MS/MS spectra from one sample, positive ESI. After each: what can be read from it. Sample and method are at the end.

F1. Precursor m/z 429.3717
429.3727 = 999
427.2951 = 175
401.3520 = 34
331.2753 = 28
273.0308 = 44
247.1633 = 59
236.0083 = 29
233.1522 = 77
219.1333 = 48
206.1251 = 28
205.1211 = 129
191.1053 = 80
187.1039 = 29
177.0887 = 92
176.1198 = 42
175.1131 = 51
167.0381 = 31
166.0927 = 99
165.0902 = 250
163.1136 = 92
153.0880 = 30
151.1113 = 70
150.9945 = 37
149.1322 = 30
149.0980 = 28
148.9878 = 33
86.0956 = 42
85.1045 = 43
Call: By mass alone: 151.1113 C10H15O+, 149.1322 C11H17+, 86.0956 C5H12N+. Commonly read as 86.0956 (leucine or isoleucine immonium), though other structures fit. Formula: undetermined. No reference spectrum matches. Elutes at 679 s.

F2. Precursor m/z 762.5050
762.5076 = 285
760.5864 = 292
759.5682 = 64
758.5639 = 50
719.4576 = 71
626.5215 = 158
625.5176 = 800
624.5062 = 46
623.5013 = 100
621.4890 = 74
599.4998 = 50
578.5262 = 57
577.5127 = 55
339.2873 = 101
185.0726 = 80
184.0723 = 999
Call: Tentative composition C41H74NNaO8P+. This ion alone may not settle the call. (p = 0.72). Elutes at 679 s.
Assigned peaks: m/z 762.5076 C41H74NNaO8P+ precursor; m/z 719.4576 C39H69NaO8P+ (loss of C2H5N)

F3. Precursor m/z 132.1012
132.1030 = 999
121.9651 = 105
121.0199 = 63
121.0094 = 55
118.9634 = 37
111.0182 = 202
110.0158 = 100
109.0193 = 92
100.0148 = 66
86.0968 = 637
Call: Losses from the precursor: CH2O2 to 86.0968. By mass alone: 86.0968 C5H12N+. Commonly read as 86.0968 (leucine or isoleucine immonium), though other structures fit. Formula: undetermined. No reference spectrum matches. Elutes at 682 s.

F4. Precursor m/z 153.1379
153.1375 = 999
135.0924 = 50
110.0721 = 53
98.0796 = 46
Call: The ion is C9H17N2+. Elutes at 684 s.

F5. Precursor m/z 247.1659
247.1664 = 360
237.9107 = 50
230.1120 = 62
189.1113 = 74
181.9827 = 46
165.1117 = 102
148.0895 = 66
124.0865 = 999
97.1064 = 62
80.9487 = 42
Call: The ion is C12H19N6+. This scan alone may not settle the call. (p = 0.97). Elutes at 688 s.
Assigned peaks: m/z 247.1664 C12H19N6+ precursor; m/z 189.1113 C10H13N4+ (loss of C2H6N2); m/z 165.1117 C8H13N4+ (loss of C4H6N2); m/z 124.0865 C6H10N3+

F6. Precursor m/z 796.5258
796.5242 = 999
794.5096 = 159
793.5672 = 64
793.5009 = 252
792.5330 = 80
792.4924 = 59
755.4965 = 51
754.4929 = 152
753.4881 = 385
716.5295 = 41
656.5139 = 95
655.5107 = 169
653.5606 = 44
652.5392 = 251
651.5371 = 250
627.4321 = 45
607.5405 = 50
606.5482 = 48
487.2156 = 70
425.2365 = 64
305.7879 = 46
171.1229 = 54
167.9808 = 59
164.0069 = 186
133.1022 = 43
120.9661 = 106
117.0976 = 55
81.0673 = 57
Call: Tentative composition C45H76NNaO7P+. This ion alone may not settle the call. Elutes at 689 s.

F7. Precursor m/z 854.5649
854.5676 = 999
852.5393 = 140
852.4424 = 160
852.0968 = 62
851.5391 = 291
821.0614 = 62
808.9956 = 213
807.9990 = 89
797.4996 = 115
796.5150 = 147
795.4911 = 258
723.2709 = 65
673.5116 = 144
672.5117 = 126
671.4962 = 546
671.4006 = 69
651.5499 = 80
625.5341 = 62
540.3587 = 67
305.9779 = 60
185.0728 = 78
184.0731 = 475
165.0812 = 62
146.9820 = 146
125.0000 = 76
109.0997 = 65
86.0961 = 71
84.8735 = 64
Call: Tentatively the lipid PC 40:7 (C48H82NO8P, [M+Na]+). (p = 0.61). Elutes at 689 s.
Assigned peaks: m/z 854.5676 C48H82NNaO8P+ precursor; m/z 797.4996 C45H75NaO8P+ (loss of C3H7N); m/z 795.4911 C45H73NaO8P+ (loss of C3H9N); m/z 540.3587 C33H51NO3P+; m/z 146.9820 C2H5NaO4P+; m/z 109.0997 C8H13+; m/z 86.0961 C5H12N+

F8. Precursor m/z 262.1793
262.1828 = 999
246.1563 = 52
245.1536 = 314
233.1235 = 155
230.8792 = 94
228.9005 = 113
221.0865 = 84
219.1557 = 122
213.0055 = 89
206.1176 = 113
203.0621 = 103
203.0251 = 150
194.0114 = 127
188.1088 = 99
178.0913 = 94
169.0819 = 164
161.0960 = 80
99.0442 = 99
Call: Losses from the precursor: C4H8 to 206.1176. By mass alone: 99.0442 C5H7O2+. Formula: undetermined. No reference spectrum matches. Elutes at 693 s.

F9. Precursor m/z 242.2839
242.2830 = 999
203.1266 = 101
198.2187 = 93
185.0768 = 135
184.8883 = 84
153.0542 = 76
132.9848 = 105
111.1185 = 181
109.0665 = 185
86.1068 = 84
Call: The ion is C16H36N+. Elutes at 694 s.

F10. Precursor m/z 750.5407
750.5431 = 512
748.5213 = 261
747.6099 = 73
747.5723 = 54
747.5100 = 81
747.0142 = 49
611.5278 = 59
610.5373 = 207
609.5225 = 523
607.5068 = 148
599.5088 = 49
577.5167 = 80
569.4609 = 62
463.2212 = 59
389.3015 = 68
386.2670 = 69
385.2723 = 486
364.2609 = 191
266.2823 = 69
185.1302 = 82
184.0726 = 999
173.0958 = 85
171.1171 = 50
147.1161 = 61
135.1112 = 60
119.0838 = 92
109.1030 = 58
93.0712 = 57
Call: Tentative composition C43H77NO7P+. (p = 0.83). Elutes at 695 s.
Assigned peaks: m/z 750.5431 C43H77NO7P+ precursor; m/z 609.5225 C41H69O3+; m/z 577.5167 C37H69O4+; m/z 389.3015 C25H41O3+; m/z 385.2723 C25H37O3+; m/z 266.2823 C18H36N+; m/z 185.1302 C14H17+; m/z 184.0726 C5H15NO4P+; m/z 173.0958 C12H13O+; m/z 147.1161 C11H15+; m/z 119.0838 C9H11+

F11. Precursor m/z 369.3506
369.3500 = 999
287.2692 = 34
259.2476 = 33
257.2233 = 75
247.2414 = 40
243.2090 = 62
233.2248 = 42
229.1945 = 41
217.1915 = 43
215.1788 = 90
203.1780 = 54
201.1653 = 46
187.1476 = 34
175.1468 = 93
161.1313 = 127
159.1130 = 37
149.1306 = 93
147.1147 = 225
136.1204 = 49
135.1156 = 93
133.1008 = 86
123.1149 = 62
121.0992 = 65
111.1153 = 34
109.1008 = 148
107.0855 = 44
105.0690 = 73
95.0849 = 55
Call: The ion is C27H45+. (p = 1.00). Elutes at 696 s.
Assigned peaks: m/z 369.3500 C27H45+ precursor; m/z 257.2233 C19H29+; m/z 247.2414 C18H31+; m/z 243.2090 C18H27+; m/z 233.2248 C17H29+; m/z 229.1945 C17H25+; m/z 215.1788 C16H23+; m/z 203.1780 C15H23+; m/z 187.1476 C14H19+; m/z 175.1468 C13H19+; m/z 161.1313 C12H17+; m/z 149.1306 C11H17+; m/z 135.1156 C10H15+; m/z 133.1008 C10H13+; m/z 111.1153 C8H15+; m/z 109.1008 C8H13+; m/z 107.0855 C8H11+; m/z 105.0690 C8H9+; m/z 95.0849 C7H11+

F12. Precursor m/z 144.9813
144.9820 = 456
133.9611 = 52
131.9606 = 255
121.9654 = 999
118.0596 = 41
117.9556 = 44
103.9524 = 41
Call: Likely inorganic or metal-containing ion. (p = 0.80). Elutes at 701 s.

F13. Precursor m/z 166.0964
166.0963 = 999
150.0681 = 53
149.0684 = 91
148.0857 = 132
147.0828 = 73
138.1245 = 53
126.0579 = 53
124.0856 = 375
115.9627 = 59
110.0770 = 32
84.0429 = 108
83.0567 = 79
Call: Tentative composition C8H12N3O+. This scan alone may not settle the call. (p = 0.73). Elutes at 709 s.
Assigned peaks: m/z 166.0963 C8H12N3O+ precursor; m/z 148.0857 C8H10N3+ (loss of H2O); m/z 124.0856 C6H10N3+ (loss of C2H2O); m/z 84.0429 C4H6NO+ (loss of C4H6N2)

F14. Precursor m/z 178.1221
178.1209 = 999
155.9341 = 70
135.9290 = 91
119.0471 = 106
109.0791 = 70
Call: The ion is C11H16NO+. This scan alone may not settle the call. Elutes at 711 s.

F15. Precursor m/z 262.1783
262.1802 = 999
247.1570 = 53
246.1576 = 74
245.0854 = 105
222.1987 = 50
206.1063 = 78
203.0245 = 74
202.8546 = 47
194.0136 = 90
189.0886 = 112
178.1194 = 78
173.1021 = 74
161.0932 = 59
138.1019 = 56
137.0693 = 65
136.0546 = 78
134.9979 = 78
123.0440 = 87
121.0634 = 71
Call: Tentative composition C16H24NO2+. This scan alone may not settle the call. Elutes at 715 s.

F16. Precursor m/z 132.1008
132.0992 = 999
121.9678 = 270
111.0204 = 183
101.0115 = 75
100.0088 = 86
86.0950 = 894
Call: Losses from the precursor: CH2O2 to 86.0950. By mass alone: 86.0950 C5H12N+. Commonly read as 86.0950 (leucine or isoleucine immonium), though other structures fit. Formula: undetermined. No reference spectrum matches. Elutes at 717 s.

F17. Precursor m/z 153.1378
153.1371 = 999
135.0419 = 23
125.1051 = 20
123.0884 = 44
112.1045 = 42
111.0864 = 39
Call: Tentative composition C9H17N2+. Elutes at 718 s.

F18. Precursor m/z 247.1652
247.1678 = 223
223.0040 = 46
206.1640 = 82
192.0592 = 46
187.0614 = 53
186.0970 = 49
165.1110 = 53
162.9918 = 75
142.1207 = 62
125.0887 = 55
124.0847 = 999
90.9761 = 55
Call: Tentative composition C12H19N6+. This scan alone may not settle the call. Some main peaks are unassigned, so the spectrum may be mixed. Elutes at 721 s.

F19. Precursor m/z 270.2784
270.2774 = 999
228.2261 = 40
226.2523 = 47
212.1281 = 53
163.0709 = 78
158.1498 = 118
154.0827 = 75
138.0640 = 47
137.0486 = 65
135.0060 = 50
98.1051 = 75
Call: Tentative composition C17H36NO+. Elutes at 722 s.

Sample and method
Sample origin: Mus musculus
Acquired on: maXis
Health: autism spectrum disorder model
Study: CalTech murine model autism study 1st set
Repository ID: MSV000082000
